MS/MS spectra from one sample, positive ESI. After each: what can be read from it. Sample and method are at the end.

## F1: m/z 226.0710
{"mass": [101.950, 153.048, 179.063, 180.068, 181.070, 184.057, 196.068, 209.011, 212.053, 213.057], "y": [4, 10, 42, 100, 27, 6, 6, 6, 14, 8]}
Tentatively phenazine-1-carboxylic acid, O=C(O)c1cccc2nc3ccccc3nc12 (C13H8N2O2, [M+H]+). The selected precursor is its M+1 isotope peak. (p = 0.65). Elutes at 3.8 min.

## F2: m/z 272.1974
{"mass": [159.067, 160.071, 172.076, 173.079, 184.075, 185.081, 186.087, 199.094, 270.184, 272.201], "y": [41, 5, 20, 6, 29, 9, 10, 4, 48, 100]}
Probably not a sample metabolite as such: magnesium adduct ion, MgC13H27N3Na+. This scan alone may not settle the call. (p = 0.58). Elutes at 3.8 min.

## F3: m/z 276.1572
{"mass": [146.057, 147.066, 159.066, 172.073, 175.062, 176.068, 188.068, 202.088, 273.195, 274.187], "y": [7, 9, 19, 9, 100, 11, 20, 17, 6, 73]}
Best ion formula, uncertain: C16H22NO3+. Elutes at 3.8 min.

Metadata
Source: Pseudomonas aeruginosa
Instrument: microTOF LC
Extract: ethyl acetate/methanol
Genotype: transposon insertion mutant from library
Strain: PA14
Dataset: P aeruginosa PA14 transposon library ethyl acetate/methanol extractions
Tags: proteomics
